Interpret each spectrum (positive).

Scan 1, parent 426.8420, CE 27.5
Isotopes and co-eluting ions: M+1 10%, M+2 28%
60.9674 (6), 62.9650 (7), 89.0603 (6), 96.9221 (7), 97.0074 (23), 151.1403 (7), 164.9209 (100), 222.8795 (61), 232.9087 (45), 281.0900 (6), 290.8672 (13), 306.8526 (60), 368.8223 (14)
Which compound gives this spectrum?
Reads as inorganic or metal-containing ion. (p = 0.80). RT = 0.3 min

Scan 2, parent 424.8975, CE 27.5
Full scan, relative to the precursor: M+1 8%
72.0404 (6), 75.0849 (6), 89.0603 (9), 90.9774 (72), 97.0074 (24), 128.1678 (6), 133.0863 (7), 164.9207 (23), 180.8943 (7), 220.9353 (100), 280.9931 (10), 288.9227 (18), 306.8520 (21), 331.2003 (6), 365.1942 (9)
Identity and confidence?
Reads as inorganic or metal-containing ion. A better scan would help confirm this. (p = 0.78). RT = 0.3 min

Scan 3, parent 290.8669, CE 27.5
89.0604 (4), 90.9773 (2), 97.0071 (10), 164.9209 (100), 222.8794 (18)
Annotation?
Reads as inorganic or metal-containing ion. (p = 0.80). RT = 0.3 min

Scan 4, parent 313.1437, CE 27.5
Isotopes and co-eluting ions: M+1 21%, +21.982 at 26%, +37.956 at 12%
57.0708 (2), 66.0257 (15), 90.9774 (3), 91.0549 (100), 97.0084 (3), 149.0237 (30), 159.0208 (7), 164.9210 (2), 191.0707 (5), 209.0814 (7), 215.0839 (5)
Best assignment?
[M+H]+ of C19H20O4; probably Benzyl butyl phthalate, CCCCOC(=O)c1ccccc1C(=O)OCc1ccccc1 or a near isomer. Class: Benzene and substituted derivatives. (p = 0.82). RT = 0.4 min.
Annotated peaks: 91.0549: C7H7+; 149.0237: C8H5O3+ (loss of C11H16O); 191.0707: C11H11O3+ (loss of C8H10O); 209.0814: C11H13O4+ (loss of C8H8)
Possible structures for C19H20O4 [M+H]+ (probability): Benzyl butyl phthalate, CCCCOC(=O)c1ccccc1C(=O)OCc1ccccc1, p=0.82; not listed, p=0.18

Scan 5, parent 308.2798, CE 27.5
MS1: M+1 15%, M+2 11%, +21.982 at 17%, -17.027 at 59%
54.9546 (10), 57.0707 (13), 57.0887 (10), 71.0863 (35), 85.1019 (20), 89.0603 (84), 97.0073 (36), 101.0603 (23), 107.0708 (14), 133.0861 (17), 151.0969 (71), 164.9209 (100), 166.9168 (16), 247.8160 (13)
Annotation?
Ion C16H38NO4+, likely [M+NH4]+ of C16H34O4; structure open. Class: Organooxygen compounds. (p = 0.86). RT = 0.4 min.
Annotated peaks: 57.0707: C4H9+; 71.0863: C5H11+; 85.1019: C6H13+; 101.0603: C5H9O2+; 107.0708: C4H11O3+; 151.0969: C6H15O4+ (loss of C10H23N)
Possible structures for C16H34O4 [M+NH4]+ (probability): 2-[2-(2-decoxyethoxy)ethoxy]ethanol, CCCCCCCCCCOCCOCCOCCO, p=0.22; 2-[2-(2-decan-2-yloxyethoxy)ethoxy]ethanol, CCCCCCCCC(C)OCCOCCOCCO, p=0.16; 2-[2-[2-(3-methylnonoxy)ethoxy]ethoxy]ethanol, CCCCCCC(C)CCOCCOCCOCCO, p=0.03; 2-[2-(2-decan-3-yloxyethoxy)ethoxy]ethanol, CCCCCCCC(CC)OCCOCCOCCO, p=0.03; not listed, p=0.56

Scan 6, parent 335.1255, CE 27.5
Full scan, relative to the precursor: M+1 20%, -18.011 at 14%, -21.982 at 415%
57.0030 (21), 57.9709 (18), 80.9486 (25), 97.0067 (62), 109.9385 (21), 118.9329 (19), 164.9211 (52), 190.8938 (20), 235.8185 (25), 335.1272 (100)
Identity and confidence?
Composition C19H20NaO4+; not identified further. This ion alone may not settle the call. Much of the strong signal is not assigned to this ion. RT = 0.4 min

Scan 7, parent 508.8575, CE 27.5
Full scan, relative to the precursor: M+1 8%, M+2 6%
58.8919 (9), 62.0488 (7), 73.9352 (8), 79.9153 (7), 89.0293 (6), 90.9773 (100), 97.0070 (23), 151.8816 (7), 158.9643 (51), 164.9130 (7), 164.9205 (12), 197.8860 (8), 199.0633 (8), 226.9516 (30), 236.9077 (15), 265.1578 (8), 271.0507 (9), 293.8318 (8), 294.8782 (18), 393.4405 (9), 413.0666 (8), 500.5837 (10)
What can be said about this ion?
Reads as inorganic or metal-containing ion. (p = 0.80). RT = 0.4 min

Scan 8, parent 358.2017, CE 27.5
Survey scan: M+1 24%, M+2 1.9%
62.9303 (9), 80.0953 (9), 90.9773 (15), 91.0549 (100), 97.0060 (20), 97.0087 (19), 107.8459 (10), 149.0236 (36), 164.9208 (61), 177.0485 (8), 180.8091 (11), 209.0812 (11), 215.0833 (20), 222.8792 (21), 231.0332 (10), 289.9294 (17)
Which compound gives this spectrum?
Ion formula probably C21H28NO4+. A better scan would help confirm this. Much of the strong signal is not assigned to this ion. RT = 0.3 min

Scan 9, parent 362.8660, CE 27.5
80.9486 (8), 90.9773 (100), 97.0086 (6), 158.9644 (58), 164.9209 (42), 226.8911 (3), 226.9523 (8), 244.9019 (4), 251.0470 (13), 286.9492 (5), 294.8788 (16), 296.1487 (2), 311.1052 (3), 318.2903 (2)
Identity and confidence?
Reads as inorganic or metal-containing ion. (p = 0.80) The spectrum may be mixed. RT = 0.3 min

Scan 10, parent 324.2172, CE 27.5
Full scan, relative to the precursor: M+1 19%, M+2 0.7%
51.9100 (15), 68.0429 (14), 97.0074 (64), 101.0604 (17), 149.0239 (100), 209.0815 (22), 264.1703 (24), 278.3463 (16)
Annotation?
Ion C18H30NO4+, likely [M+NH4]+ of C18H26O4; structure open. Class: Benzene and substituted derivatives. A better scan would help confirm this. (p = 0.88). RT = 0.4 min.
Annotated peaks: 101.0604: C5H9O2+; 149.0239: C8H5O3+ (loss of C10H25NO); 209.0815: C11H13O4+ (loss of C7H17N)

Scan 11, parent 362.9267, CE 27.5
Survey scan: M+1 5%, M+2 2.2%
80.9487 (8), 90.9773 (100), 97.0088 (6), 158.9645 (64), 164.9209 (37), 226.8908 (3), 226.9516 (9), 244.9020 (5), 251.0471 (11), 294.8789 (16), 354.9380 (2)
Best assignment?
Reads as inorganic or metal-containing ion. (p = 0.80). RT = 0.4 min

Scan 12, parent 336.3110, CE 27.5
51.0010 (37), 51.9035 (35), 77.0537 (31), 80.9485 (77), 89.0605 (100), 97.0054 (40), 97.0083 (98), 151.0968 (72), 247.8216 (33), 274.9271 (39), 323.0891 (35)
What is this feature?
Composition C18H42NO4+; not identified further. A better scan would help confirm this. Much of the strong signal is not assigned to this ion. The spectrum may be mixed. RT = 0.3 min

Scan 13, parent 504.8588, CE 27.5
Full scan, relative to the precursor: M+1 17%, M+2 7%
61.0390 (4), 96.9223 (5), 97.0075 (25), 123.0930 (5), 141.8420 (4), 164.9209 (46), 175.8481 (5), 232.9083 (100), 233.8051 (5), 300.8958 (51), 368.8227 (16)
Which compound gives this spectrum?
Reads as inorganic or metal-containing ion. (p = 0.80). RT = 0.3 min

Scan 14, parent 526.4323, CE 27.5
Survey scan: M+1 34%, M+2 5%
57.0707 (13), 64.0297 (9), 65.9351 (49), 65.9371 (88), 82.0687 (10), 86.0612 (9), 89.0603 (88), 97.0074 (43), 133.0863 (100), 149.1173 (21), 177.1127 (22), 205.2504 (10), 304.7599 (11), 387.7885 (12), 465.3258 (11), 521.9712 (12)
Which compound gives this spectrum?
Ion C27H60NO8+, likely [M+NH4]+ of C27H56O8; structure open. (p = 0.78). RT = 0.3 min.
Annotated peaks: 57.0707: C4H9+; 149.1173: C7H17O3+
Possible structures for C27H56O8 [M+NH4]+ (probability): CCCCCCCCCCCCCOCCOCCOCCOCCOCCOCCOCCO, p=0.28; CC(C)CCCCCCCCCCOCCOCCOCCOCCOCCOCCOCCO, p=0.06; not listed, p=0.66

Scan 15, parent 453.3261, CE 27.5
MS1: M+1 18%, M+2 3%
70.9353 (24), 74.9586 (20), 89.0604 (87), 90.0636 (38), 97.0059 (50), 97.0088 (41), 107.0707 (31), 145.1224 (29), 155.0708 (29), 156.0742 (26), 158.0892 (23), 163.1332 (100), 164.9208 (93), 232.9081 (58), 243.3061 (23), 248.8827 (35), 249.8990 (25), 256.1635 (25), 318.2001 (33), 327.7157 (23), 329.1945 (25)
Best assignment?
Composition C22H46NO8+; not identified further. The selected precursor is its M+1 isotope peak. RT = 0.3 min

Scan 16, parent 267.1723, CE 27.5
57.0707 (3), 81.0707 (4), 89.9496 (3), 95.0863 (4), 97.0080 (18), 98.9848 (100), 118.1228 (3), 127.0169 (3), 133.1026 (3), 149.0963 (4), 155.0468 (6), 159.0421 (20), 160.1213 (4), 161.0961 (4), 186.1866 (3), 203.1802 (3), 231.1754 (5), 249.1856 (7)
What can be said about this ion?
[M+H]+ of C12H27O4P; probably Tributyl phosphate, CCCCOP(=O)(OCCCC)OCCCC or a near isomer. (p = 0.73) The spectrum may be mixed. RT = 0.4 min.
Annotated peaks: 81.0707: C6H9+ (loss of C6H19O4P); 95.0863: C7H11+ (loss of C5H17O4P); 98.9848: H4O4P+ (loss of C12H24); 155.0468: C4H12O4P+ (loss of C8H16)
Possible structures for C12H27O4P [M+H]+ (probability): Tributyl phosphate, CCCCOP(=O)(OCCCC)OCCCC, p=0.39; Triisobutyl phosphate, CC(C)COP(=O)(OCC(C)C)OCC(C)C, p=0.04; not listed, p=0.57

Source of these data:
Sample origin: Homo sapiens
Instrument: Thermo Q Exactive Orbitrap
Strain: TERT-hWA
Material: Adipocyte spheroids
Extract: hexane phase
Method: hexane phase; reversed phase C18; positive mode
Time: day 0
Treatment: adipogenic differentiation cocktail
Data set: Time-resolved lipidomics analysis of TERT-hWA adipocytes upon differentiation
